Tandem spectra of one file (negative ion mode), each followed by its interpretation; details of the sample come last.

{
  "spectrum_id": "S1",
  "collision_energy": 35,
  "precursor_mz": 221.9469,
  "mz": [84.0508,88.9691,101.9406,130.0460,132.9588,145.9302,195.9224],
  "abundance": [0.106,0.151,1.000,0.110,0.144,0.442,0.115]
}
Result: Reads as inorganic or metal-containing ion. Eluted at 6.1 min.

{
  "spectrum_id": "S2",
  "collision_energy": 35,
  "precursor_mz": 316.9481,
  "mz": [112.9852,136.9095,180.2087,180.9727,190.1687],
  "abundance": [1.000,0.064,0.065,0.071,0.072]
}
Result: Reads as inorganic or metal-containing ion. Eluted at 6.1 min.

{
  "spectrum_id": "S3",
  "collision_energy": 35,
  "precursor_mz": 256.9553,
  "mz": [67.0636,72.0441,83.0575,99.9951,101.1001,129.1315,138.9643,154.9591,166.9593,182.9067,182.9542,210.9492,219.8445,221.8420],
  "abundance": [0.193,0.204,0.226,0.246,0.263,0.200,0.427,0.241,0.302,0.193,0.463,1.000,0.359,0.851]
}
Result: Reads as inorganic or metal-containing ion. Eluted at 6.1 min.

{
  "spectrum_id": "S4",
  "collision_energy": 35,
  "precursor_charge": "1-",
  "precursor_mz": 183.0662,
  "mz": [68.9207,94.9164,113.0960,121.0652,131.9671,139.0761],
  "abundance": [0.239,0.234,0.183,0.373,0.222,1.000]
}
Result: The ion is C9H11O4-. This scan alone may not settle the call. Eluted at 6.1 min.
Structure candidates for C9H12O4 [M-H]-, most likely first: COC(=O)C1(C)C(=O)CCC1C=O: 0.07 | spiro[3.3]heptane-2,6-dicarboxylic acid, O=C(O)C1CC2(C1)CC(C(=O)O)C2: 0.04 | none of these: 0.89
Fragment ions: 121.0652: C8H9O- (CH2O3 lost) | 139.0761: C8H11O2- (CO2 lost)

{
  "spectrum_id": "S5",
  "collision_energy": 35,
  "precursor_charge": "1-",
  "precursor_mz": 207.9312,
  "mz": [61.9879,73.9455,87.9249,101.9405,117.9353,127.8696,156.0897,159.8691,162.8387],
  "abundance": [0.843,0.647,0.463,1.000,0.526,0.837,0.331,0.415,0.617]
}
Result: Reads as inorganic or metal-containing ion. Eluted at 6.1 min.

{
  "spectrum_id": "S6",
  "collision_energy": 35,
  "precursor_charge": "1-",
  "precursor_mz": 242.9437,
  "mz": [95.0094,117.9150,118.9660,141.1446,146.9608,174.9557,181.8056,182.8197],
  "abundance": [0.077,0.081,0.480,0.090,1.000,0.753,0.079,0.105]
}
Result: Reads as inorganic or metal-containing ion. This scan alone may not settle the call. Eluted at 6.1 min.

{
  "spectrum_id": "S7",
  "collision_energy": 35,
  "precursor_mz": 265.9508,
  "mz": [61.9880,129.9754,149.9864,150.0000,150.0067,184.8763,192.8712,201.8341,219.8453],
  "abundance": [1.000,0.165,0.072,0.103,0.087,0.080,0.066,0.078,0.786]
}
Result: Probably not a sample metabolite as such: salt cluster ion, C3H3NO9Na3-. The spectrum may be mixed. Eluted at 6.1 min.

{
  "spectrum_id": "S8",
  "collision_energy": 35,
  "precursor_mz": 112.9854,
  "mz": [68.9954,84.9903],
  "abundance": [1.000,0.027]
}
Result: [M-H]- of C2HF3O2; best candidate, uncertain: Trifluoroacetic acid, O=C(O)C(F)(F)F. Eluted at 6.1 min.
Structure candidates for C2HF3O2 [M-H]-, most likely first: Trifluoroacetic acid, O=C(O)C(F)(F)F: 0.60 | none of these: 0.40
Fragment ions: 68.9954: CF3- (CO2 lost)

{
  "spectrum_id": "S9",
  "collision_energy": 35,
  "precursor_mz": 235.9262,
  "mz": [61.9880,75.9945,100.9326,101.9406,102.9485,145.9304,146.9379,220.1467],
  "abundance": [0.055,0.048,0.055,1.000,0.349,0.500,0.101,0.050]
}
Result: Reads as inorganic or metal-containing ion. Eluted at 6.1 min.

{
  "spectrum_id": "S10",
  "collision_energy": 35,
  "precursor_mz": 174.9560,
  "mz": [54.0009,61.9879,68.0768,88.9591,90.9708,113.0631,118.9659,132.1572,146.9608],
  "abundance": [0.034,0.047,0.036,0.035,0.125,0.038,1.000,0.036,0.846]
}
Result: Probably not a sample metabolite as such: calcium adduct ion, CaC3H3O6-. Eluted at 6.1 min.

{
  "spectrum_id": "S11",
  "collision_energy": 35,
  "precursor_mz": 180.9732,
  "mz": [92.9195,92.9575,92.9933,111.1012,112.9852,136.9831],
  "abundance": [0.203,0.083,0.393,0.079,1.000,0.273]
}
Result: Reads as inorganic or metal-containing ion. Eluted at 6.1 min.

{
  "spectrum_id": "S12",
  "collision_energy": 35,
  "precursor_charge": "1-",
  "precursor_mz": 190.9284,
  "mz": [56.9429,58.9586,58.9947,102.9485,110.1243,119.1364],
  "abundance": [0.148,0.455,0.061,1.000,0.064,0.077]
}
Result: Reads as inorganic or metal-containing ion. Eluted at 6.1 min.

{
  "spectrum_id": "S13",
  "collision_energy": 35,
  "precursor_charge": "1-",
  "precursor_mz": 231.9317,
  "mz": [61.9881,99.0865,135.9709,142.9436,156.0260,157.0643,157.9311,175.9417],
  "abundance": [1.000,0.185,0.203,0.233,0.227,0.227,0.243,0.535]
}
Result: Reads as inorganic or metal-containing ion. This scan alone may not settle the call. Eluted at 6.2 min.

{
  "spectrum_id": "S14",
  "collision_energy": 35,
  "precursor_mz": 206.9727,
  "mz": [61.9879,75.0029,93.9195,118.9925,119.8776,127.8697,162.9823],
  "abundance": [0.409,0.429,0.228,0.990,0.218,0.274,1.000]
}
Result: Reads as inorganic or metal-containing ion. Eluted at 6.2 min.

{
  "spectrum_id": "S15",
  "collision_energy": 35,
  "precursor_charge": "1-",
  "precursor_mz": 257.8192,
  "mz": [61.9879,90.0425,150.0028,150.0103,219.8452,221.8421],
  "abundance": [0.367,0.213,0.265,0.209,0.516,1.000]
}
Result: Reads as inorganic or metal-containing ion. Eluted at 6.2 min.

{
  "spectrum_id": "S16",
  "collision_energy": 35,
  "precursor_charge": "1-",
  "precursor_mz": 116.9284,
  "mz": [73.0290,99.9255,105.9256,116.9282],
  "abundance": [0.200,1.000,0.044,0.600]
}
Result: Reads as inorganic or metal-containing ion. This scan alone may not settle the call. Eluted at 6.2 min.

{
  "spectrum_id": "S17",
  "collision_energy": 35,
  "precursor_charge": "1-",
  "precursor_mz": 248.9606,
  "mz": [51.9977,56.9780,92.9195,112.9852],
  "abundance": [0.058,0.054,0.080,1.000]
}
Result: Reads as inorganic or metal-containing ion. Eluted at 6.2 min.

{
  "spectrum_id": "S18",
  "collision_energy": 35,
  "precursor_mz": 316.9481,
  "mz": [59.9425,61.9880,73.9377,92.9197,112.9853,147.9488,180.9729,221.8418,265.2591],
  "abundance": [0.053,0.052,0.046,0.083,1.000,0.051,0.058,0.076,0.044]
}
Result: Reads as inorganic or metal-containing ion. Eluted at 6.2 min.

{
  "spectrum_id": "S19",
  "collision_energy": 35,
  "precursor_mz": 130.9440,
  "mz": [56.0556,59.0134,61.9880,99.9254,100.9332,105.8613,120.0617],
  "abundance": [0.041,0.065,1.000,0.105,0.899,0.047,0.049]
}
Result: Reads as inorganic or metal-containing ion. The spectrum may be mixed. Eluted at 6.2 min.

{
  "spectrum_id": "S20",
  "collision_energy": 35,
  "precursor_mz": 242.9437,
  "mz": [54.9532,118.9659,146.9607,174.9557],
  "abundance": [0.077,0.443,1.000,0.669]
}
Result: Reads as inorganic or metal-containing ion. This scan alone may not settle the call. Eluted at 6.2 min.

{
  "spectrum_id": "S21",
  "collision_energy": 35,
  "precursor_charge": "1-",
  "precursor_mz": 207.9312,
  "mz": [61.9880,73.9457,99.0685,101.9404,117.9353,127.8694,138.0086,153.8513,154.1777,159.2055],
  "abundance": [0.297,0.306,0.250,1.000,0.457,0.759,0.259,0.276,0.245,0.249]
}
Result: Reads as inorganic or metal-containing ion. Eluted at 6.2 min.

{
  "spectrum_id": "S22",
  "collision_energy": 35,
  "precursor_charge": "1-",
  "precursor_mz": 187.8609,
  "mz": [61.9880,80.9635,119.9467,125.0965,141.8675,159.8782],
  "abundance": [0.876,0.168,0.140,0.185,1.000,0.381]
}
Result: Reads as inorganic or metal-containing ion. Eluted at 6.2 min.

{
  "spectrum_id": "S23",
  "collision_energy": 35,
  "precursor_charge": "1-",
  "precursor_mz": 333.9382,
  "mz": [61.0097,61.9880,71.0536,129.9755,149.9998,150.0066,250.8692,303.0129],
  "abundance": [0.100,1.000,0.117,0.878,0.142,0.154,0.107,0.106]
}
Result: Probably not a sample metabolite as such: salt cluster ion, C4NO7F6Na2-. Eluted at 6.2 min.

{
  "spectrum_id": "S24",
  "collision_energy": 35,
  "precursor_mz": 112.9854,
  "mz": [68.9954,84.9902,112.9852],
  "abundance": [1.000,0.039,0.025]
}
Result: [M-H]- of C2HF3O2; best candidate, uncertain: Trifluoroacetic acid, O=C(O)C(F)(F)F. Eluted at 6.2 min.
Structure candidates for C2HF3O2 [M-H]-, most likely first: Trifluoroacetic acid, O=C(O)C(F)(F)F: 0.58 | none of these: 0.42
Fragment ions: 68.9954: CF3- (CO2 lost) | 112.9852: C2F3O2- precursor

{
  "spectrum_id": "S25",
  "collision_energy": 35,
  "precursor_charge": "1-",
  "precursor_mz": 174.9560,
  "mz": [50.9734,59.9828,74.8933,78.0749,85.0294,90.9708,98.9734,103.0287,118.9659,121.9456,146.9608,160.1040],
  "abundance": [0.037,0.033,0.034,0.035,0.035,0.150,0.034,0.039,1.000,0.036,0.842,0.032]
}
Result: Probably not a sample metabolite as such: calcium adduct ion, CaC3H3O6-. Eluted at 6.2 min.

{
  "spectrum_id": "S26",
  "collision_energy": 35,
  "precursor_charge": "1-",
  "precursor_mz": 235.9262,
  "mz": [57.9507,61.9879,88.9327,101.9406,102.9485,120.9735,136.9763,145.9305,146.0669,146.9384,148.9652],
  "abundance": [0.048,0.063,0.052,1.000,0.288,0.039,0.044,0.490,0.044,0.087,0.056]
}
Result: Reads as inorganic or metal-containing ion. Eluted at 6.2 min.

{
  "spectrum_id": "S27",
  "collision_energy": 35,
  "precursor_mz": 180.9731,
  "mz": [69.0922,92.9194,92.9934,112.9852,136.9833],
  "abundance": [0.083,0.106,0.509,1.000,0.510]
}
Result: Reads as inorganic or metal-containing ion. Eluted at 6.2 min.

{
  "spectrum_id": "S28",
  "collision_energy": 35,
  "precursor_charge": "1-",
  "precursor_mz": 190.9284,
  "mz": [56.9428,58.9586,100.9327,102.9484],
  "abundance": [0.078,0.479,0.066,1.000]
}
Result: Reads as inorganic or metal-containing ion. Eluted at 6.2 min.

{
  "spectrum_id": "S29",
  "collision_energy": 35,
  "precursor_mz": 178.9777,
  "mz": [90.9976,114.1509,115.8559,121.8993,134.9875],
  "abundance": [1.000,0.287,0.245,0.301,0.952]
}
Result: Reads as inorganic or metal-containing ion. This scan alone may not settle the call. Eluted at 6.2 min.

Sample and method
Sample origin: Vibrio cholerae
Instrument: Thermo Fusion Orbitrap
Run details: method: rp neg; strain: N16961 background; material: bacterial cells; sample source: Bacterial origin; factor: mutanat
Data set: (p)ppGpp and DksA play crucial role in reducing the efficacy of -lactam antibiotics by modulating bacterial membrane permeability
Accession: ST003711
